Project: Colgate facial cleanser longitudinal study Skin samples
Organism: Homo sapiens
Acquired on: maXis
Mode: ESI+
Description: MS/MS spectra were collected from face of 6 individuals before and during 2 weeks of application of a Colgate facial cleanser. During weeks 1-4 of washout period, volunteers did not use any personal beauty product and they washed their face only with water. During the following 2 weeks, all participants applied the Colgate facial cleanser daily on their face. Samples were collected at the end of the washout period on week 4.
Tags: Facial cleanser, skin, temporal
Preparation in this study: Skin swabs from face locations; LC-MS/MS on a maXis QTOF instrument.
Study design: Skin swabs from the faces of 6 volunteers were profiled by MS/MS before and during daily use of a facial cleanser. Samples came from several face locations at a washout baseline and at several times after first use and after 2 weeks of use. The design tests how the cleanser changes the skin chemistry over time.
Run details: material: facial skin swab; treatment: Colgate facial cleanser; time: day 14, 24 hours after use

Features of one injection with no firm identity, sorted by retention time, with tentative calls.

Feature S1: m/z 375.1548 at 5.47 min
149.059 100 C9H9O2+
150.064 17
195.122 8
221.160 6
227.157 8
258.115 6
261.242 5
290.027 7
315.120 18 C18H19O5+
317.170 7
332.118 6
338.172 4
351.145 15
351.701 6
Assignment: Best ion formula, uncertain: C19H23N2O6+. A better scan would help confirm this. Estimated probability 0.71.

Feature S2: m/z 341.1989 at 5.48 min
85.099 6
107.070 100 C4H11O3+
108.073 5
163.075 9 C10H11O2+
187.029 25
240.231 18
261.243 28 C15H33O3+
262.248 7
299.171 8
Assignment: Best ion formula, uncertain: C15H33O6S+. Another ion of the same compound would help confirm this. Estimated probability 0.72.

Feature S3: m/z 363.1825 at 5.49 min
95.085 11 C7H11+
100.120 6
103.071 5
133.085 7 C6H13O3+
179.075 13
190.161 9
207.094 4
221.127 7
225.116 5 C9H21O4S+
235.143 6
262.223 6
283.224 100 C15H32NaO3+
284.228 30
305.212 11
321.147 14
326.313 4
328.231 5
345.220 5
361.176 4
361.239 5
363.184 6 C15H32NaO6S+ precursor
Assignment: C15H32NaO6S+; most likely C15H32O6S as [M+Na]+. No structure assigned. A better scan would help confirm this. Estimated probability 0.75.
Ranked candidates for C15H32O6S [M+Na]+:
  2-(2-undecoxyethoxy)ethyl hydrogen sulfate, CCCCCCCCCCCOCCOCCOS(=O)(=O)O, p=0.18
  (3-dodecoxy-2-hydroxypropyl) hydrogen sulfate, CCCCCCCCCCCCOCC(O)COS(=O)(=O)O, p=0.09
  (2-dodecoxy-3-hydroxypropyl) hydrogen sulfate, CCCCCCCCCCCCOC(CO)COS(=O)(=O)O, p=0.03
  other, p=0.70

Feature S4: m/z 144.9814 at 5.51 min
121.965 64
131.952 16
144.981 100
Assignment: Best ion formula, uncertain: C2H7ClO3P+. A better scan would help confirm this.

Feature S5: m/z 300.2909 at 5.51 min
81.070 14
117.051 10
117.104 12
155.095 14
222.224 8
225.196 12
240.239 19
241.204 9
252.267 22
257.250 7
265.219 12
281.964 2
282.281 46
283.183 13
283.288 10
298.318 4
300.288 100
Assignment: Best ion formula, uncertain: C18H38NO2+.

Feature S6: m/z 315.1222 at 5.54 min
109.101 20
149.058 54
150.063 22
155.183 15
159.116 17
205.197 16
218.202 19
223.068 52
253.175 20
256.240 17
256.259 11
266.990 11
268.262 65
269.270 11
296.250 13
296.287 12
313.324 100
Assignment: Best ion formula, uncertain: C18H19O5+. A better scan would help confirm this. Much of the strong signal is not assigned to this ion.

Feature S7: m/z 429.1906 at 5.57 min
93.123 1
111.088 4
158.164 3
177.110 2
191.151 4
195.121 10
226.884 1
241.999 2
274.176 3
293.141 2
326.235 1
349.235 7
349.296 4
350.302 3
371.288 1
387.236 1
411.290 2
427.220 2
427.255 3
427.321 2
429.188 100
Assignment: Best ion formula, uncertain: C22H30NaO7+. A better scan would help confirm this.

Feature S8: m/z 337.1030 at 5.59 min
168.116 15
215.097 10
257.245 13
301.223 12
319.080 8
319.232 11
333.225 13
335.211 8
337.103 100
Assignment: Best ion formula, uncertain: C18H18NaO5+. Another ion of the same compound would help confirm this.

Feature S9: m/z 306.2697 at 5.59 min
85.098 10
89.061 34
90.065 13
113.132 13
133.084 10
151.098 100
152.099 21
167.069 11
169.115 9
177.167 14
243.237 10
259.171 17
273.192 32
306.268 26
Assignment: Best ion formula, uncertain: C17H37O4+. What was isolated is the M+1 isotope of that ion.

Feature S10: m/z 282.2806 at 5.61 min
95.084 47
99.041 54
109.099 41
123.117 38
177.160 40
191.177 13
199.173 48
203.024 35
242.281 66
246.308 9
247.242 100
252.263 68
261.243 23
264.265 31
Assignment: Precursor loses H2O + NH3 to 247.242. Fragments with one fitting formula: 123.117 C9H15+.

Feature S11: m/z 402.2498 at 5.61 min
89.059 12 C4H9O2+
99.041 8
133.087 8
151.094 16
176.100 8
177.167 9
180.036 7
227.131 9
243.233 8 C15H31O2+
297.293 6
305.270 100 C17H37O4+
306.273 22
322.295 20
361.200 4
361.297 6
382.308 7
385.222 5 C17H37O7S+
397.182 7
Assignment: C17H40NO7S+; most likely C17H36O7S as [M+NH4]+. No structure assigned. Estimated probability 0.82.
Ranked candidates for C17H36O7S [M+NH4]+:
  2-[2-(2-undecoxyethoxy)ethoxy]ethyl hydrogen sulfate, CCCCCCCCCCCOCCOCCOCCOS(=O)(=O)O, p=0.47
  other, p=0.53

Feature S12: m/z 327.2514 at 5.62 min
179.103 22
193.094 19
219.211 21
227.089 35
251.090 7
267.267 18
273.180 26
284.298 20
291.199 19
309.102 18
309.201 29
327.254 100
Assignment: Best ion formula, uncertain: C19H35O4+. A better scan would help confirm this.

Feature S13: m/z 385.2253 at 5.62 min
133.088 7
151.097 19 C6H15O4+
305.270 100 C17H37O4+
306.270 17
Assignment: [M+H]+ of C17H36O7S; a weak lead is 2-[2-(2-undecoxyethoxy)ethoxy]ethyl hydrogen sulfate, CCCCCCCCCCCOCCOCCOCCOS(=O)(=O)O or something close to it. Estimated probability 0.62.
Ranked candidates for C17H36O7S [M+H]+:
  2-[2-(2-undecoxyethoxy)ethoxy]ethyl hydrogen sulfate, CCCCCCCCCCCOCCOCCOCCOS(=O)(=O)O, p=0.62
  other, p=0.38

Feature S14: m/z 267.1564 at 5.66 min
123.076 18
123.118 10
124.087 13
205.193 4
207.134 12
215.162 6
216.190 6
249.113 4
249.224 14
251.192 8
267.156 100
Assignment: Precursor loses C2H4O2 to 207.134. Fragments with one fitting formula: 123.118 C9H15+.

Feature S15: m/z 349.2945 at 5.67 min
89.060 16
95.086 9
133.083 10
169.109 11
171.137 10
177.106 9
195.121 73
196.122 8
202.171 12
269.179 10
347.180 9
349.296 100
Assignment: Best ion formula, uncertain: C19H41O5+. A better scan would help confirm this.

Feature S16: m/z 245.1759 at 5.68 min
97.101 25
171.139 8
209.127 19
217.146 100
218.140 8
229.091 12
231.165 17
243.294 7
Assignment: The ion is C13H25O4+. A better scan would help confirm this. Much of the strong signal is not assigned to this ion.

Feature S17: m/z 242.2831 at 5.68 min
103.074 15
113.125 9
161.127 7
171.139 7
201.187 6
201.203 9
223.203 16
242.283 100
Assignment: Best ion formula, uncertain: C16H36N+.

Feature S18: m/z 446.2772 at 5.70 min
105.070 4 C8H9+
133.086 4 C6H13O3+
177.114 4
349.294 100 C19H41O5+
350.298 14
366.321 21
368.318 7
383.121 4
429.242 4
Assignment: Best ion formula, uncertain: C19H44NO8S+. Another ion of the same compound would help confirm this. Estimated probability 0.64.

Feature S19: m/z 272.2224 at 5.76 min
90.054 100 C3H8NO2+
91.060 6
183.171 4
272.222 82 C15H30NO3+ precursor
Assignment: C15H30NO3+; most likely C15H29NO3 as [M+H]+. No structure assigned. A better scan would help confirm this. Estimated probability 0.92.
Ranked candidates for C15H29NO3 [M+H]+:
  2-(dodecanoylamino)propanoic acid, CCCCCCCCCCCC(=O)NC(C)C(=O)O, p=0.17
  N-Dodecanoyl-N-methylglycine, CCCCCCCCCCCC(=O)N(C)CC(=O)O, p=0.09
  other, p=0.74

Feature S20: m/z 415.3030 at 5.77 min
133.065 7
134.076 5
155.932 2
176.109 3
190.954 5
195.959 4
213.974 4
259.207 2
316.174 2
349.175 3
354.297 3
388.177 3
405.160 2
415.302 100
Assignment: Best ion formula, uncertain: C21H44NaO6+. Another ion of the same compound would help confirm this.

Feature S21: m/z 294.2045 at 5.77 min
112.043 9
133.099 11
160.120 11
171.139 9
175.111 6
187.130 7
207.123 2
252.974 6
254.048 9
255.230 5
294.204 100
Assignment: Best ion formula, uncertain: C17H28NO3+. A better scan would help confirm this.

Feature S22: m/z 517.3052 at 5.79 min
133.086 6 C6H13O3+
177.111 4 C8H17O4+
221.137 4
239.148 4
243.230 7 C15H31O2+
283.177 22 C12H27O7+
287.255 6
437.348 100 C23H49O7+
438.352 28
439.348 6
Assignment: C23H49O10S+; most likely C23H48O10S as [M+H]+. No structure assigned. Estimated probability 0.88.
Ranked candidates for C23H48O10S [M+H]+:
  CCCCCCCCCCCOCCOCCOCCOCCOCCOCCOS(=O)(=O)O (in silico), p=0.18
  other, p=0.82
